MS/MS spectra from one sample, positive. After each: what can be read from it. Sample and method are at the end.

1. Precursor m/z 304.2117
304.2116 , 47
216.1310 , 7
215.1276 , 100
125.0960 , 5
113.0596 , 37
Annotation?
C15H30NO5+; most likely C15H30NO5 as [M]+. No structure assigned. This scan alone may not settle the call. RT 2.9 min.
Ranked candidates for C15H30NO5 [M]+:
- 0.13 C[N+](C)(CCO)CCOC(=O)CCCCCCCC(=O)O (in silico)
- 0.87 none of these
Peak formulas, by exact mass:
- 304.2116 = C15H30NO5+ (precursor)
- 215.1276 = C11H19O4+ (loss of C4H11NO)
- 125.0960 = C8H13O+
- 113.0596 = C6H9O2+

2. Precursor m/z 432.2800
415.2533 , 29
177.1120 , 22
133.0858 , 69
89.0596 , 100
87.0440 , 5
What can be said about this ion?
Likely Nonaethylene glycol, OCCOCCOCCOCCOCCOCCOCCOCCOCCO (C18H38O10, [M+NH4]+). RT 2.9 min.
Ranked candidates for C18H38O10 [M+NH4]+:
- 0.88 Nonaethylene glycol, OCCOCCOCCOCCOCCOCCOCCOCCOCCO
- 0.12 none of these
Peak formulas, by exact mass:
- 415.2533 = C18H39O10+ (loss of NH3)
- 177.1120 = C8H17O4+ from *CCOCCOCCOCCO
- 133.0858 = C6H13O3+ from *CCOCCOCCO
- 89.0596 = C4H9O2+ from *CCOCCO
- 87.0440 = C4H7O2+

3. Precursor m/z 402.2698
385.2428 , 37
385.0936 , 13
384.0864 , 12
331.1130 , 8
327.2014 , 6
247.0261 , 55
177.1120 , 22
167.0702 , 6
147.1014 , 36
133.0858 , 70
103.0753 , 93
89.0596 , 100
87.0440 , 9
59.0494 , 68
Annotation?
Likely COCCOCCOCCOCCOCCOCCOCCOCCO (C17H36O9, [M+NH4]+). Class: Organooxygen compounds. RT 2.9 min.
Ranked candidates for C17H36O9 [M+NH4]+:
- 0.74 COCCOCCOCCOCCOCCOCCOCCOCCO
- 0.26 none of these
Peak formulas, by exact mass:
- 385.2428 = C17H37O9+ (loss of NH3)
- 327.2014 = C14H31O8+ from *OCCOCCOCCOCCOCCOCCOCCO
- 177.1120 = C8H17O4+
- 167.0702 = C9H11O3+
- 147.1014 = C7H15O3+ from *CCOCCOCCOC
- 133.0858 = C6H13O3+
- 103.0753 = C5H11O2+ from *CCOCCOC
- 89.0596 = C4H9O2+
- 87.0440 = C4H7O2+
- 59.0494 = C3H7O+

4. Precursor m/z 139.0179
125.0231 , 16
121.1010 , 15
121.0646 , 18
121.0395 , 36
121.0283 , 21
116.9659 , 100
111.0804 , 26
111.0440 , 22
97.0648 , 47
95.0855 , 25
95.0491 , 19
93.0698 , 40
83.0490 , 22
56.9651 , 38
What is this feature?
No confident formula. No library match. RT 3.0 min.

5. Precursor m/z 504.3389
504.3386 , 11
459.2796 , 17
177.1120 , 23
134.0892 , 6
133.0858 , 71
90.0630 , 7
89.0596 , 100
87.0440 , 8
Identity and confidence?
[M+NH4]+ of C22H46O11; best candidate, uncertain: CCOCCOCCOCCOCCOCCOCCOCCOCCOCCOCCO. RT 3.0 min.
Ranked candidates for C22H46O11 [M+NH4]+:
- 0.64 CCOCCOCCOCCOCCOCCOCCOCCOCCOCCOCCO
- 0.03 OCCOCCOCCOCCOCCCCOCCOCCOCCOCCOCCO
- 0.33 none of these
Peak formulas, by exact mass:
- 504.3386 = C22H50NO11+ (precursor)
- 459.2796 = C20H43O11+ (loss of C2H7N)
- 177.1120 = C8H17O4+
- 133.0858 = C6H13O3+
- 89.0596 = C4H9O2+
- 87.0440 = C4H7O2+

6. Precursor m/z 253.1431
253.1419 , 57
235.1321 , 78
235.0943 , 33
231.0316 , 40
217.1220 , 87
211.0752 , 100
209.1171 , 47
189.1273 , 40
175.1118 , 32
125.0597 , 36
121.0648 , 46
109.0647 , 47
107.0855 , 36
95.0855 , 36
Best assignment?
Best ion formula, uncertain: C14H21O4+. RT 3.0 min.
Peak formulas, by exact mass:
- 253.1419 = C14H21O4+ (precursor)
- 235.1321 = C14H19O3+ (loss of H2O)
- 217.1220 = C14H17O2+ (loss of 2 H2O)
- 209.1171 = C12H17O3+ (loss of C2H4O)
- 189.1273 = C13H17O+ (loss of CH2O2 + H2O)
- 175.1118 = C12H15O+ (loss of C2H6O3)
- 125.0597 = C7H9O2+
- 121.0648 = C8H9O+
- 109.0647 = C7H9O+
- 107.0855 = C8H11+
- 95.0855 = C7H11+

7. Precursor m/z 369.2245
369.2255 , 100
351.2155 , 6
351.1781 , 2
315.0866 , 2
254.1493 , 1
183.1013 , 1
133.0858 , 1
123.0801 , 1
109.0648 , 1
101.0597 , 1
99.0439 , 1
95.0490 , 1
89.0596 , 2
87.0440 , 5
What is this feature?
C18H34NaO6+; most likely C18H34O6 as [M+Na]+. No structure assigned. RT 3.0 min.
Peak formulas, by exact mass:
- 369.2255 = C18H34NaO6+ (precursor)
- 183.1013 = C10H15O3+
- 133.0858 = C6H13O3+
- 123.0801 = C8H11O+
- 109.0648 = C7H9O+
- 101.0597 = C5H9O2+
- 99.0439 = C5H7O2+
- 95.0490 = C6H7O+
- 89.0596 = C4H9O2+
- 87.0440 = C4H7O2+

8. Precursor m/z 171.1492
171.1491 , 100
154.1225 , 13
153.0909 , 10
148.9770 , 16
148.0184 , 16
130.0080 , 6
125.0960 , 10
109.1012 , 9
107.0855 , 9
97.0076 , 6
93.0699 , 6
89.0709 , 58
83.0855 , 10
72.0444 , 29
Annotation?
Tentatively 3-Cyclohexyl-1,1-dimethylurea, CN(C)C(=O)NC1CCCCC1 or a related isomer (C9H18N2O, [M+H]+). RT 3.1 min.
Ranked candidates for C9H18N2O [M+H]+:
- 0.47 3-Cyclohexyl-1,1-dimethylurea, CN(C)C(=O)NC1CCCCC1
- 0.53 none of these
Peak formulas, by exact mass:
- 171.1491 = C9H19N2O+ (precursor)
- 154.1225 = C9H16NO+ (loss of NH3)
- 125.0960 = C8H13O+ (loss of CH6N2)
- 109.1012 = C8H13+ (loss of CH6N2O)
- 107.0855 = C8H11+ (loss of CH8N2O)
- 93.0699 = C7H9+ (loss of C2H10N2O)
- 89.0709 = C3H9N2O+ (loss of C6H10)
- 83.0855 = C6H11+ (loss of C3H8N2O)
- 72.0444 = C3H6NO+ (loss of C6H13N)

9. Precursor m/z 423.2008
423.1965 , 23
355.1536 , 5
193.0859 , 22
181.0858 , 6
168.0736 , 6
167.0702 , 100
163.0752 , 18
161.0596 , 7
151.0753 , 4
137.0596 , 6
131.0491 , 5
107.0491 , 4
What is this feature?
[M+H]+ of C22H30O8; best candidate, uncertain: 5,5'-Dimethoxysecoisolariciresinol, COc1cc(CC(CO)C(CO)Cc2cc(OC)c(O)c(OC)c2)cc(OC)c1O. Class: Dibenzylbutane lignans. RT 3.3 min.
Ranked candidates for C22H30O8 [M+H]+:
- 0.56 5,5'-Dimethoxysecoisolariciresinol, COc1cc(CC(CO)C(CO)Cc2cc(OC)c(O)c(OC)c2)cc(OC)c1O
- 0.04 COc1cc(CC(O)C(O)CC(O)CCc2cc(OC)c(O)c(OC)c2)ccc1O
- 0.40 none of these
Peak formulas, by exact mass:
- 423.1965 = C22H31O8+ (precursor)
- 355.1536 = C21H23O5+ (loss of CH8O3)
- 193.0859 = C11H13O3+
- 181.0858 = C10H13O3+
- 167.0702 = C9H11O3+
- 163.0752 = C10H11O2+
- 161.0596 = C10H9O2+
- 151.0753 = C9H11O2+
- 137.0596 = C8H9O2+
- 131.0491 = C9H7O+
- 107.0491 = C7H7O+

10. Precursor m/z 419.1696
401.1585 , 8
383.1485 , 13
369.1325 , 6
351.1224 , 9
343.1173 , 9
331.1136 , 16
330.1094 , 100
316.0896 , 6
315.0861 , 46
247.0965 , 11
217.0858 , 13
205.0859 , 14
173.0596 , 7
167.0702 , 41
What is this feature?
Likely syringaresinol, COc1cc(C2OCC3C(c4cc(OC)c(O)c(OC)c4)OCC23)cc(OC)c1O or a close isomer (C22H26O8, [M+H]+). RT 3.4 min.
Ranked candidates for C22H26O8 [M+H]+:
- 0.43 syringaresinol, COc1cc(C2OCC3C(c4cc(OC)c(O)c(OC)c4)OCC23)cc(OC)c1O
- 0.57 none of these
Peak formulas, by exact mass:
- 401.1585 = C22H25O7+ (loss of H2O)
- 383.1485 = C22H23O6+ (loss of 2 H2O)
- 369.1325 = C21H21O6+ (loss of CH6O2)
- 351.1224 = C21H19O5+ (loss of CH8O3)
- 343.1173 = C19H19O6+ (loss of C3H8O2)
- 330.1094 = C18H18O6+•
- 315.0861 = C17H15O6+
- 247.0965 = C14H15O4+
- 217.0858 = C13H13O3+
- 205.0859 = C12H13O3+
- 173.0596 = C11H9O2+
- 167.0702 = C9H11O3+

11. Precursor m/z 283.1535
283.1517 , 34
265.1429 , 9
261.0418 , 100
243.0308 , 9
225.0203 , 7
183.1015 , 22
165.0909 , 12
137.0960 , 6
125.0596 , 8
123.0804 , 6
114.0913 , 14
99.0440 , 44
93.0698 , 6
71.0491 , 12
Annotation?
Best ion formula, uncertain: C15H23O5+. This scan alone may not settle the call. RT 3.4 min.

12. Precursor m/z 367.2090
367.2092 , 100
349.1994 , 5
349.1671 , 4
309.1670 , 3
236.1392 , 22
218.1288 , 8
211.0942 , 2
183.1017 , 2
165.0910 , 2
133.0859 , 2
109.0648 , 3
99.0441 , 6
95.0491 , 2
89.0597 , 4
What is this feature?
Ion formula C18H32NaO6+; adduct and structure open. RT 3.5 min.

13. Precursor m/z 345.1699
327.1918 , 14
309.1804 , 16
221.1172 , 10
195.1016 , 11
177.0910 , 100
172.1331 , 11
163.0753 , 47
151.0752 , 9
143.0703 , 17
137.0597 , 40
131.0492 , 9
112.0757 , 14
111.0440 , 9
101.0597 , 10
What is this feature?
C20H25O5+; most likely C20H24O5 as [M+H]+. No structure assigned. RT 3.5 min.
Peak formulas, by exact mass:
- 221.1172 = C13H17O3+
- 195.1016 = C11H15O3+
- 177.0910 = C11H13O2+
- 163.0753 = C10H11O2+
- 151.0752 = C9H11O2+
- 143.0703 = C7H11O3+
- 137.0597 = C8H9O2+
- 131.0492 = C9H7O+
- 111.0440 = C6H7O2+
- 101.0597 = C5H9O2+

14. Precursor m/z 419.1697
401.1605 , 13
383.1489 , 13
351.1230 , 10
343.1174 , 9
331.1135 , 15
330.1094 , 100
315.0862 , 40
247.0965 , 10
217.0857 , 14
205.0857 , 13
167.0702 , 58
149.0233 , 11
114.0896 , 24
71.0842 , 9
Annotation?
Likely syringaresinol, COc1cc(C2OCC3C(c4cc(OC)c(O)c(OC)c4)OCC23)cc(OC)c1O or a close isomer (C22H26O8, [M+H]+). RT 3.5 min.
Ranked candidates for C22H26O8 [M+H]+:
- 0.41 syringaresinol, COc1cc(C2OCC3C(c4cc(OC)c(O)c(OC)c4)OCC23)cc(OC)c1O
- 0.59 none of these
Peak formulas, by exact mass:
- 401.1605 = C22H25O7+ (loss of H2O)
- 383.1489 = C22H23O6+ (loss of 2 H2O)
- 351.1230 = C21H19O5+ (loss of CH8O3)
- 343.1174 = C19H19O6+ (loss of C3H8O2)
- 330.1094 = C18H18O6+•
- 315.0862 = C17H15O6+
- 247.0965 = C14H15O4+
- 217.0857 = C13H13O3+
- 205.0857 = C12H13O3+
- 167.0702 = C9H11O3+
- 149.0233 = C8H5O3+

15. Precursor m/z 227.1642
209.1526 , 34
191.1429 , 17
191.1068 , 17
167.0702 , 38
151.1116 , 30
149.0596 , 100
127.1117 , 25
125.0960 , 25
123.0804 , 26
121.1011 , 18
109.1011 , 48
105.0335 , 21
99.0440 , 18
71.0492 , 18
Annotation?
C13H23O3+; most likely C13H22O3 as [M+H]+. No structure assigned. RT 3.6 min.
Peak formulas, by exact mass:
- 209.1526 = C13H21O2+ (loss of H2O)
- 191.1429 = C13H19O+ (loss of 2 H2O)
- 151.1116 = C10H15O+ (loss of C3H8O2)
- 127.1117 = C8H15O+
- 125.0960 = C8H13O+
- 123.0804 = C8H11O+
- 121.1011 = C9H13+
- 109.1011 = C8H13+
- 105.0335 = C7H5O+
- 99.0440 = C5H7O2+
- 71.0492 = C4H7O+

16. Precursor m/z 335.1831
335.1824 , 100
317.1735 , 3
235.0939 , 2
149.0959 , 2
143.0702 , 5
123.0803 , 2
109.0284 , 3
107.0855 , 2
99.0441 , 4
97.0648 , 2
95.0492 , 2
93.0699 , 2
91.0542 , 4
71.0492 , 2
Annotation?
C17H28NaO5+; most likely C17H28O5 as [M+Na]+. No structure assigned. RT 3.8 min.
Peak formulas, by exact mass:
- 335.1824 = C17H28NaO5+ (precursor)
- 235.0939 = C11H16NaO4+
- 149.0959 = C10H13O+
- 143.0702 = C7H11O3+
- 123.0803 = C8H11O+
- 109.0284 = C6H5O2+
- 107.0855 = C8H11+
- 99.0441 = C5H7O2+
- 97.0648 = C6H9O+
- 95.0492 = C6H7O+
- 93.0699 = C7H9+
- 91.0542 = C7H7+
- 71.0492 = C4H7O+

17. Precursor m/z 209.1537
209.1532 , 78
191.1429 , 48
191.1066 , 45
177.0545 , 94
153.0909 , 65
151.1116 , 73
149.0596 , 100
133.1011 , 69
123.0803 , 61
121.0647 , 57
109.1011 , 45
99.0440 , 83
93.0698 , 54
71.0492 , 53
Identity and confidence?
C13H21O2+; most likely C13H20O2 as [M+H]+. No structure assigned. RT 3.8 min.
Peak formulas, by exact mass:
- 209.1532 = C13H21O2+ (precursor)
- 191.1429 = C13H19O+ (loss of H2O)
- 153.0909 = C9H13O2+ (loss of C4H8)
- 151.1116 = C10H15O+ (loss of C3H6O)
- 133.1011 = C10H13+ (loss of C3H8O2)
- 123.0803 = C8H11O+ (loss of C5H10O)
- 121.0647 = C8H9O+ (loss of C5H12O)
- 109.1011 = C8H13+
- 99.0440 = C5H7O2+
- 93.0698 = C7H9+
- 71.0492 = C4H7O+

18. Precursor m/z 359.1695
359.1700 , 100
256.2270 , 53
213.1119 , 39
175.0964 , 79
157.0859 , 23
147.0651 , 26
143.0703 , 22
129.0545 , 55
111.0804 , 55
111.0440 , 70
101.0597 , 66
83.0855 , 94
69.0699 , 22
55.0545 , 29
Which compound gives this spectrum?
Best ion formula, uncertain: C17H27O8+. RT 3.8 min.
Peak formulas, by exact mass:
- 359.1700 = C17H27O8+ (precursor)
- 213.1119 = C11H17O4+
- 175.0964 = C8H15O4+
- 157.0859 = C8H13O3+
- 147.0651 = C6H11O4+
- 143.0703 = C7H11O3+
- 129.0545 = C6H9O3+
- 111.0804 = C7H11O+
- 111.0440 = C6H7O2+
- 101.0597 = C5H9O2+
- 83.0855 = C6H11+
- 69.0699 = C5H9+
- 55.0545 = C4H7+

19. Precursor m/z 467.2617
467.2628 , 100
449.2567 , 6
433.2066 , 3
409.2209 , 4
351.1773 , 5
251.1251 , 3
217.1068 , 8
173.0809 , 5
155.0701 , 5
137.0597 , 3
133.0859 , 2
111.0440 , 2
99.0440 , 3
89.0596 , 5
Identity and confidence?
Best ion formula, uncertain: C23H40NaO8+. This scan alone may not settle the call. RT 3.9 min.
Peak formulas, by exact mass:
- 467.2628 = C23H40NaO8+ (precursor)
- 351.1773 = C17H28NaO6+
- 251.1251 = C12H20NaO4+
- 217.1068 = C10H17O5+
- 173.0809 = C8H13O4+
- 155.0701 = C8H11O3+
- 137.0597 = C8H9O2+
- 133.0859 = C6H13O3+
- 111.0440 = C6H7O2+
- 99.0440 = C5H7O2+
- 89.0596 = C4H9O2+

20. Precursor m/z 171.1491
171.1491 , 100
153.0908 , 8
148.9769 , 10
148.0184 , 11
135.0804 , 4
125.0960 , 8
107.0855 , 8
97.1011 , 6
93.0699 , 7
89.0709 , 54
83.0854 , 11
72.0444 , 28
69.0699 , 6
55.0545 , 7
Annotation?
C9H19N2O+; most likely C9H18N2O as [M+H]+. No structure assigned. This scan alone may not settle the call. RT 3.9 min.
Peak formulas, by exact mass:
- 171.1491 = C9H19N2O+ (precursor)
- 125.0960 = C8H13O+ (loss of CH6N2)
- 107.0855 = C8H11+ (loss of CH8N2O)
- 97.1011 = C7H13+ (loss of C2H6N2O)
- 93.0699 = C7H9+ (loss of C2H10N2O)
- 89.0709 = C3H9N2O+ (loss of C6H10)
- 83.0854 = C6H11+ (loss of C3H8N2O)
- 72.0444 = C3H6NO+ (loss of C6H13N)
- 69.0699 = C5H9+
- 55.0545 = C4H7+

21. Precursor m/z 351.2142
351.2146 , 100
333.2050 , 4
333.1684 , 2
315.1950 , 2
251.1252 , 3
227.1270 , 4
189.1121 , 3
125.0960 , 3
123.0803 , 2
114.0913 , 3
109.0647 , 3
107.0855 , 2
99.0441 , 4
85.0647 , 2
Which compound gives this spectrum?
C18H32NaO5+; most likely C18H32O5 as [M+Na]+. No structure assigned. This scan alone may not settle the call. RT 3.9 min.
Peak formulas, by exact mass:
- 351.2146 = C18H32NaO5+ (precursor)
- 251.1252 = C12H20NaO4+
- 227.1270 = C12H19O4+
- 189.1121 = C9H17O4+
- 125.0960 = C8H13O+
- 123.0803 = C8H11O+
- 109.0647 = C7H9O+
- 107.0855 = C8H11+
- 99.0441 = C5H7O2+
- 85.0647 = C5H9O+

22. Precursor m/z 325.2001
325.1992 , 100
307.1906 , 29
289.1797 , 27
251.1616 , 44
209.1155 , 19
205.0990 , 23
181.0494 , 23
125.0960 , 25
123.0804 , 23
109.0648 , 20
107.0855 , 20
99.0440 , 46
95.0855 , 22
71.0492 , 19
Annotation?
Best ion formula, uncertain: C18H29O5+. RT 3.9 min.
Peak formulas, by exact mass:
- 325.1992 = C18H29O5+ (precursor)
- 307.1906 = C18H27O4+ (loss of H2O)
- 289.1797 = C18H25O3+ (loss of 2 H2O)
- 181.0494 = C9H9O4+
- 125.0960 = C8H13O+
- 123.0804 = C8H11O+
- 109.0648 = C7H9O+
- 107.0855 = C8H11+
- 99.0440 = C5H7O2+
- 95.0855 = C7H11+
- 71.0492 = C4H7O+

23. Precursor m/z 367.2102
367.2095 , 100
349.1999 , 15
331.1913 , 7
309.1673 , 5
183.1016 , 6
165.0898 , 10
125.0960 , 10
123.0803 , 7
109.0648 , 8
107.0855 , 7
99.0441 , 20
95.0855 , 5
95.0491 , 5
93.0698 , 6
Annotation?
C20H31O6+; most likely C20H30O6 as [M+H]+. No structure assigned. This scan alone may not settle the call. RT 4.0 min.
Peak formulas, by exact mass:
- 367.2095 = C20H31O6+ (precursor)
- 349.1999 = C20H29O5+ (loss of H2O)
- 331.1913 = C20H27O4+ (loss of 2 H2O)
- 183.1016 = C10H15O3+
- 125.0960 = C8H13O+
- 123.0803 = C8H11O+
- 109.0648 = C7H9O+
- 107.0855 = C8H11+
- 99.0441 = C5H7O2+
- 95.0855 = C7H11+
- 95.0491 = C6H7O+
- 93.0698 = C7H9+

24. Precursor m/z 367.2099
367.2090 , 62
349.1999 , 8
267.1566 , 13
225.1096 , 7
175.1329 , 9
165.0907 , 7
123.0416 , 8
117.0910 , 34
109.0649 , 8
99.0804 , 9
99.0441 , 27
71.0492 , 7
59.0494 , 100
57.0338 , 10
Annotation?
Best ion formula, uncertain: C18H32NaO6+. This scan alone may not settle the call. RT 4.2 min.
Peak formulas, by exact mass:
- 367.2090 = C18H32NaO6+ (precursor)
- 267.1566 = C13H24NaO4+
- 225.1096 = C10H18NaO4+
- 175.1329 = C9H19O3+
- 165.0907 = C10H13O2+
- 123.0416 = C5H8NaO2+
- 117.0910 = C6H13O2+
- 109.0649 = C7H9O+
- 99.0804 = C6H11O+
- 99.0441 = C5H7O2+
- 71.0492 = C4H7O+
- 59.0494 = C3H7O+
- 57.0338 = C3H5O+

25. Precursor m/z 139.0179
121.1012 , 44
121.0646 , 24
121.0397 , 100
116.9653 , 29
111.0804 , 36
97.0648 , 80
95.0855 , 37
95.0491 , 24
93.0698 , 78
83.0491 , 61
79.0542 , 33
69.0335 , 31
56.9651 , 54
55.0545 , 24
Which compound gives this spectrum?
By mass alone: 55.0545 C4H7+. No confident formula. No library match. RT 4.3 min.

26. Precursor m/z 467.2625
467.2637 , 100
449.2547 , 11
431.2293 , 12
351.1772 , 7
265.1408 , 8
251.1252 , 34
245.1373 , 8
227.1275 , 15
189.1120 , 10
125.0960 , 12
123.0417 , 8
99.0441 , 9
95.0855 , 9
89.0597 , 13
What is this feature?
C23H40NaO8+; most likely C23H40O8 as [M+Na]+. No structure assigned. This scan alone may not settle the call. RT 4.4 min.
Peak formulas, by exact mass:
- 467.2637 = C23H40NaO8+ (precursor)
- 351.1772 = C17H28NaO6+
- 265.1408 = C13H22NaO4+
- 251.1252 = C12H20NaO4+
- 245.1373 = C12H21O5+
- 227.1275 = C12H19O4+
- 189.1120 = C9H17O4+
- 125.0960 = C8H13O+
- 123.0417 = C5H8NaO2+
- 99.0441 = C5H7O2+
- 95.0855 = C7H11+
- 89.0597 = C4H9O2+

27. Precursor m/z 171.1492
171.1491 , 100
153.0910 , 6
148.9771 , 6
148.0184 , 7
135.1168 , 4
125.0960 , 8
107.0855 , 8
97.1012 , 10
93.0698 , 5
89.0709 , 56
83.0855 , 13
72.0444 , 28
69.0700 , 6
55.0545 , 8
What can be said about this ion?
C9H19N2O+; most likely C9H18N2O as [M+H]+. No structure assigned. This scan alone may not settle the call. RT 4.4 min.
Peak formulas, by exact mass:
- 171.1491 = C9H19N2O+ (precursor)
- 125.0960 = C8H13O+ (loss of CH6N2)
- 107.0855 = C8H11+ (loss of CH8N2O)
- 97.1012 = C7H13+ (loss of C2H6N2O)
- 93.0698 = C7H9+ (loss of C2H10N2O)
- 89.0709 = C3H9N2O+ (loss of C6H10)
- 83.0855 = C6H11+ (loss of C3H8N2O)
- 72.0444 = C3H6NO+ (loss of C6H13N)
- 69.0700 = C5H9+
- 55.0545 = C4H7+

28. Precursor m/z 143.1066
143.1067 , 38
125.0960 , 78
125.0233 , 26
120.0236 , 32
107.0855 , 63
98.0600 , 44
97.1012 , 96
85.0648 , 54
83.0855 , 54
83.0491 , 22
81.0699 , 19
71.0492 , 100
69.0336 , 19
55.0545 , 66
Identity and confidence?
C8H15O2+; most likely C8H14O2 as [M+H]+. No structure assigned. RT 4.4 min.
Peak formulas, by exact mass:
- 143.1067 = C8H15O2+ (precursor)
- 125.0960 = C8H13O+ (loss of H2O)
- 107.0855 = C8H11+ (loss of 2 H2O)
- 97.1012 = C7H13+ (loss of CH2O2)
- 85.0648 = C5H9O+ (loss of C3H6O)
- 83.0855 = C6H11+ (loss of C2H4O2)
- 83.0491 = C5H7O+ (loss of C3H8O)
- 81.0699 = C6H9+ (loss of C2H6O2)
- 71.0492 = C4H7O+ (loss of C4H8O)
- 69.0336 = C4H5O+ (loss of C4H10O)
- 55.0545 = C4H7+ (loss of C4H8O2)

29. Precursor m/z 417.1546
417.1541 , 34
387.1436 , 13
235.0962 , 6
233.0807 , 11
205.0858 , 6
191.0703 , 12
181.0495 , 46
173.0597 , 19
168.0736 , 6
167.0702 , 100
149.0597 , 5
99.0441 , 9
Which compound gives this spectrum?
[M+H-H2O]+ of C22H26O9; best candidate, uncertain: Ciwujiatone, COc1cc(C(=O)C2COC(c3cc(OC)c(O)c(OC)c3)C2CO)cc(OC)c1O. Class: Furanoid lignans. RT 4.4 min.
Ranked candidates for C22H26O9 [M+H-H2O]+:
- 0.57 Ciwujiatone, COc1cc(C(=O)C2COC(c3cc(OC)c(O)c(OC)c3)C2CO)cc(OC)c1O
- 0.03 COc1cc(C2OCC3C2COC3(O)c2cc(OC)c(O)c(OC)c2)cc(OC)c1O (in silico)
- 0.40 none of these
Peak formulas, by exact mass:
- 417.1541 = C22H25O8+ (precursor)
- 387.1436 = C21H23O7+ (loss of CH2O)
- 235.0962 = C13H15O4+
- 233.0807 = C13H13O4+
- 205.0858 = C12H13O3+
- 191.0703 = C11H11O3+
- 181.0495 = C9H9O4+
- 173.0597 = C11H9O2+
- 167.0702 = C9H11O3+
- 149.0597 = C9H9O2+
- 99.0441 = C5H7O2+

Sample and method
Instrument: Q Exactive
Run type: pooled QC
Method: C18 positive ESI Q Exactive Plus
Data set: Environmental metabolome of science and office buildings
